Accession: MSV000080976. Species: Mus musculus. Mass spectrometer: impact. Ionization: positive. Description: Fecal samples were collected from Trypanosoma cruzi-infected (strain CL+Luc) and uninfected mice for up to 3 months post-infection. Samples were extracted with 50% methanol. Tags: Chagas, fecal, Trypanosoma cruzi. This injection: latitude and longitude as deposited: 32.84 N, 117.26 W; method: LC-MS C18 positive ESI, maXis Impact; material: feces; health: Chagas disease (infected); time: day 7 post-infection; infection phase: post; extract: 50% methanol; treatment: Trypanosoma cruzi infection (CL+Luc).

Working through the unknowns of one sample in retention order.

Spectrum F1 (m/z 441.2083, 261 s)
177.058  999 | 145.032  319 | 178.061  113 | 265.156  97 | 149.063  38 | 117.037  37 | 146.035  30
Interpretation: Tentatively Diferuloyl putrescine, COc1cc(C=CC(=O)NCCCCNC(=O)C=Cc2ccc(O)c(OC)c2)ccc1O or a related isomer (C24H28N2O6, [M+H]+). A better scan would help confirm this.
Fragment ions: m/z 265.156 C14H21N2O3+
Ranked candidates for C24H28N2O6 [M+H]+: Diferuloyl putrescine, COc1cc(C=CC(=O)NCCCCNC(=O)C=Cc2ccc(O)c(OC)c2)ccc1O, p=0.45 | other, p=0.55

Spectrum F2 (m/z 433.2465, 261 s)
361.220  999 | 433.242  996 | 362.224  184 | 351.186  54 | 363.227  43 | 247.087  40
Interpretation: Likely formula C19H38O9 ([M+Na]+, ion C19H38NaO9+). Class: Carboxylic acids and derivatives.
Fragment ions: m/z 361.220 C16H34NaO7+ (C3H4O2 lost) | m/z 433.242 precursor
Ranked candidates for C19H38O9 [M+Na]+: CCCCOCCOCCOCCOCCOCCOCCOCCC(=O)O, p=0.23 | other, p=0.77

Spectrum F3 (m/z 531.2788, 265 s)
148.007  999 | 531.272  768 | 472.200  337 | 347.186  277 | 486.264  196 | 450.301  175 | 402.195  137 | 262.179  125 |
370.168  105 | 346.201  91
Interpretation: Likely formula C23H44N2O8S ([M+Na]+, ion C23H44N2NaO8S+). A better scan would help confirm this.
Fragment ions: m/z 148.007 C4H6NO3S+ | m/z 262.179 C14H25NNaO2+ | m/z 370.168 C16H29NNaO5S+ | m/z 472.200 C20H35NNaO8S+ (C3H9N lost) | m/z 531.272 precursor
Ranked candidates for C23H44N2O8S [M+Na]+: C[N+](C)(C)CC(CC(=O)[O-])OC(=O)CCCCCCCCCCCCC(=O)NCCS(=O)(=O)O (in silico), p=0.14 | other, p=0.86

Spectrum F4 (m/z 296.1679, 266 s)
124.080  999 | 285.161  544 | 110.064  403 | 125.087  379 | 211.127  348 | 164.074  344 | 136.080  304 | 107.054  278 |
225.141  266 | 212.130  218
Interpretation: No annotation.

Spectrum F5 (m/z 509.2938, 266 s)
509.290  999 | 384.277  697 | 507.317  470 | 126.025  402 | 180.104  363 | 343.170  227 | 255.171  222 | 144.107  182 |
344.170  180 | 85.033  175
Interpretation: Likely formula C23H44N2O8S ([M+H]+, ion C23H45N2O8S+).
Fragment ions: m/z 180.104 C10H14NO2+ | m/z 255.171 C13H23N2O3+ | m/z 344.170 C16H26NO7+ | m/z 384.277 C21H38NO5+ | m/z 509.290 precursor
Ranked candidates for C23H44N2O8S [M+H]+: C[N+](C)(C)CC(CC(=O)[O-])OC(=O)CCCCCCCCCCCCC(=O)NCCS(=O)(=O)O (in silico), p=0.23 | other, p=0.77

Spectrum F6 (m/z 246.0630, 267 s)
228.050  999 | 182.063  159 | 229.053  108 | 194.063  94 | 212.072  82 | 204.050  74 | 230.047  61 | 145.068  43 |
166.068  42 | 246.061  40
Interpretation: Candidate ion formulas, none certain: C9H12NO7+ 0.72. Top candidate: [M+H]+ of C9H11NO7. If C9H12NO7+: fragments: 228.050 C9H10NO6+, 204.050 C7H10NO6+.

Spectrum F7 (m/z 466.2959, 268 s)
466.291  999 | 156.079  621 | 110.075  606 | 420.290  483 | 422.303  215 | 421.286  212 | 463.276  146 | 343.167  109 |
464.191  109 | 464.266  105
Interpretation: Precursor loses CO2 to 422.303, CH2O2 to 420.290.

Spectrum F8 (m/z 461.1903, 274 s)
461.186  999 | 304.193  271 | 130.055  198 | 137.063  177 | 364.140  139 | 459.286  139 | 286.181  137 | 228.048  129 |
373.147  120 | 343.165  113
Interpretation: Unassigned.

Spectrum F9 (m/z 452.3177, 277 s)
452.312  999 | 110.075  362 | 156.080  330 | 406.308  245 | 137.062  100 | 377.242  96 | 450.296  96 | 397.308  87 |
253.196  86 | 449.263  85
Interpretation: Tentative composition C24H42N3O5+. A better scan would help confirm this.
Fragment ions: m/z 397.308 C22H41N2O4+ (C2HNO lost) | m/z 406.308 C23H40N3O3+ (CH2O2 lost) | m/z 452.312 precursor

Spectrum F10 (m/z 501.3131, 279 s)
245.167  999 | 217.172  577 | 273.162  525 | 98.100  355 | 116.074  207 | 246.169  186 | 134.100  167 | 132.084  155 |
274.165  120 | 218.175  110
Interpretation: Tentative composition C21H41N8O6+. This spectrum alone may not be enough to confirm it.
Fragment ions: m/z 217.172 C14H21N2+ | m/z 245.167 C15H21N2O+ | m/z 273.162 C16H21N2O2+

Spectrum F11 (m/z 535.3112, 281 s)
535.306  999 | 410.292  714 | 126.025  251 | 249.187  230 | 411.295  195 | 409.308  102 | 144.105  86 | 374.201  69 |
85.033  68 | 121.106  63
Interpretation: Tentative composition C25H47N2O8S+.
Fragment ions: m/z 249.187 C16H25O2+ | m/z 374.201 C18H32NO5S+ | m/z 409.308 C23H41N2O4+ | m/z 535.306 precursor
Ranked candidates for C25H46N2O8S [M+H]+: C[N+](C)(C)CC(CC(=O)[O-])OC(=O)CCCCCCCC=CCCCCCC(=O)NCCS(=O)(=O)O (in silico), p=0.22 | other, p=0.78

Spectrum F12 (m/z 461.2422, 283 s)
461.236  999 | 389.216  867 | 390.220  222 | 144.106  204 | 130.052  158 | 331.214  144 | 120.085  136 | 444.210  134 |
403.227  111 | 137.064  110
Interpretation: No confident match or formula.

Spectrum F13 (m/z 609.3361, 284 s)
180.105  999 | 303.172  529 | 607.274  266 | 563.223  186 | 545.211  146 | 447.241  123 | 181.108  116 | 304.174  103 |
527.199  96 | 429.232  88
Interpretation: Tentative composition C33H45N4O7+. A better scan would help confirm this.

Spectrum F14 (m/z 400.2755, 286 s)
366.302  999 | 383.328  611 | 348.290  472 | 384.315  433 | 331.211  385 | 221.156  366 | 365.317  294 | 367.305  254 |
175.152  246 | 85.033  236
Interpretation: Tentative composition C21H38NO6+. Much of the strong signal is not assigned to this ion.

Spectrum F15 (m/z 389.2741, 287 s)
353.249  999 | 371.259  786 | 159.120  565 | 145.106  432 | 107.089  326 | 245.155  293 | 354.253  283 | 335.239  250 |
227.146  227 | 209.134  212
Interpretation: Likely formula C24H36O4 ([M+H]+, ion C24H37O4+). Class: Steroids and steroid derivatives. A better scan would help confirm this.
Fragment ions: m/z 209.134 C16H17+ | m/z 227.146 C16H19O+ | m/z 245.155 C16H21O2+ | m/z 335.239 C24H31O+ (3 H2O lost) | m/z 353.249 C24H33O2+ (2 H2O lost) | m/z 371.259 C24H35O3+ (H2O lost)

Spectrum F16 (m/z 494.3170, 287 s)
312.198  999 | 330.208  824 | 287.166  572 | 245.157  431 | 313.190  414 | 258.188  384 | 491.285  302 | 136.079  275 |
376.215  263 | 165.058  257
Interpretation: Tentative composition C27H44NO7+. This spectrum alone may not be enough to confirm it.
Fragment ions: m/z 245.157 C16H21O2+ | m/z 258.188 C17H24NO+ | m/z 287.166 C18H23O3+ | m/z 330.208 C20H28NO3+ | m/z 376.215 C21H30NO5+

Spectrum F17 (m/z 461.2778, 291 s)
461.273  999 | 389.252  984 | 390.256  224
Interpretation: Tentative composition C21H42NaO9+. A better scan would help confirm this.
Ranked candidates for C21H42O9 [M+Na]+: CC(O)COC(C)COC(C)COC(C)COC(C)COC(C)COCCC(=O)O, p=0.15 | CC(O)COC(C)COC(C)COC(C)COC(C)COC(C)COC(C)C(=O)O (in silico), p=0.07 | other, p=0.78

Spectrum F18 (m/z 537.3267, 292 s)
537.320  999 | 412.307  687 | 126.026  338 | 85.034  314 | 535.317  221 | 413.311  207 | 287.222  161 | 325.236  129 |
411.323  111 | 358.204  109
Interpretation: Likely formula C25H48N2O8S ([M+H]+, ion C25H49N2O8S+). A better scan would help confirm this.
Fragment ions: m/z 287.222 C16H31O4+ | m/z 358.204 C18H32NO4S+ | m/z 411.323 C23H43N2O4+ | m/z 412.307 C23H42NO5+
Ranked candidates for C25H48N2O8S [M+H]+: C[N+](C)(C)CC(CC(=O)[O-])OC(=O)CCCCCCCCCCCCCCC(=O)NCCS(=O)(=O)O (in silico), p=0.16 | other, p=0.84

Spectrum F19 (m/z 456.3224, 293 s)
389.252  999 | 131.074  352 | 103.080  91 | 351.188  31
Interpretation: Tentative composition C21H46NO9+. A better scan would help confirm this.

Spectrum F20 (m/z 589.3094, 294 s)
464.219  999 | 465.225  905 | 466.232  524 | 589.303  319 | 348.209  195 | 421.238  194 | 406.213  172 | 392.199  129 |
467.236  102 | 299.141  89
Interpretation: Likely formula C33H40N4O6 ([M+H]+, ion C33H41N4O6+). Class: Tetrapyrroles and derivatives.
Fragment ions: m/z 299.141 C17H19N2O3+ | m/z 348.209 C22H26N3O+ | m/z 392.199 C23H26N3O3+ | m/z 406.213 C24H28N3O3+ | m/z 464.219 C26H30N3O5+ | m/z 466.232 C26H32N3O5+ | m/z 589.303 precursor
Ranked candidates for C33H40N4O6 [M+H]+: CC=C1C(=CC2=NC(=Cc3[nH]c(CC4NC(=O)C(CC)=C4C)c(C)c3CCC(=O)O)C(CCC(=O)O)=C2C)NC(=O)C1C (in silico), p=0.13 | other, p=0.87

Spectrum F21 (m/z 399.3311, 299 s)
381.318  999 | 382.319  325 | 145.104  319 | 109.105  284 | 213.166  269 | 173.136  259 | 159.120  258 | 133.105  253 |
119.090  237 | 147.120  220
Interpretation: Tentative composition C27H43O2+. A better scan would help confirm this. Much of the strong signal is not assigned to this ion.

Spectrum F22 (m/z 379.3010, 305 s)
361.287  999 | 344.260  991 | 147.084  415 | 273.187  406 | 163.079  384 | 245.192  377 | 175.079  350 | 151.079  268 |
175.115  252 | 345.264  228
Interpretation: Tentative composition C22H39N2O3+. A better scan would help confirm this. Much of the strong signal is not assigned to this ion.

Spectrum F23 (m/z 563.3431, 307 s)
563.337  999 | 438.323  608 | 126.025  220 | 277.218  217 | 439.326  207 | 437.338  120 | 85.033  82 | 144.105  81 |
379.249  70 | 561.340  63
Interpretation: Tentative composition C27H51N2O8S+. A better scan would help confirm this.
Fragment ions: m/z 277.218 C18H29O2+ | m/z 438.323 C25H44NO5+ | m/z 563.337 precursor
Ranked candidates for C27H50N2O8S [M+H]+: C[N+](C)(C)CC(CC(=O)[O-])OC(=O)CCCCCCCC=CCCCCCCCC(=O)NCCS(=O)(=O)O (in silico), p=0.10 | other, p=0.90

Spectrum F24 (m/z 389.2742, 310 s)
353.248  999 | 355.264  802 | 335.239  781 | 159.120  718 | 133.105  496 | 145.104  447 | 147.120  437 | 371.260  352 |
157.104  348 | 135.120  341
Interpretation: Tentatively CC(CCC(=O)O)C1CCC2C3C(=O)C(O)C4CC(O)CCC4(C)C3CCC12C or a related isomer (C24H38O5, [M+H-H2O]+).

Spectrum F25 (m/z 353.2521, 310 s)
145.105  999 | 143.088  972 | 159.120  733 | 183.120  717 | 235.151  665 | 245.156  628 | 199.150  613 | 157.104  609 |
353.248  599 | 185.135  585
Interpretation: Tentative composition C24H33O2+. A better scan would help confirm this.
Fragment ions: m/z 185.135 C14H17+ | m/z 199.150 C15H19+ | m/z 235.151 C18H19+ | m/z 245.156 C16H21O2+ | m/z 353.248 precursor

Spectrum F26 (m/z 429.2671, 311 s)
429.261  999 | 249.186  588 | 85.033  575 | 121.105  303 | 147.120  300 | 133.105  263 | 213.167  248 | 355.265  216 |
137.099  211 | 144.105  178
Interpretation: Tentative composition C24H38NaO5+.

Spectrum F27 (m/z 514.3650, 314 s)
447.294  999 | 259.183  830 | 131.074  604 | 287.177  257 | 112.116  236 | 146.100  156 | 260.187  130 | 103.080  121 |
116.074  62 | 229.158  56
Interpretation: Tentative composition C24H52NO10+. A better scan would help confirm this.

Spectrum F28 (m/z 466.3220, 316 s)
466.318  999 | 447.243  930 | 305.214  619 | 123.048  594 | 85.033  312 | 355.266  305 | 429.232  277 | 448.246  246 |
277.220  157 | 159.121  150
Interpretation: The ion is C26H44NO6+. Much of the strong signal is not assigned to this ion.

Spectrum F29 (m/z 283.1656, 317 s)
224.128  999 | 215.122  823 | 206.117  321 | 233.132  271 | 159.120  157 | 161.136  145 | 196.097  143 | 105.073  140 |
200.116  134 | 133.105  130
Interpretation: Tentative composition C14H23N2O4+. This ion alone may not settle the call. Much of the strong signal is not assigned to this ion.

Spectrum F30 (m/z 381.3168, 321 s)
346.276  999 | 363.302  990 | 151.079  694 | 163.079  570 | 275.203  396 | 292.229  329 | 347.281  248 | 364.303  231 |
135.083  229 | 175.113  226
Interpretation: Tentative composition C22H41N2O3+. A better scan would help confirm this.
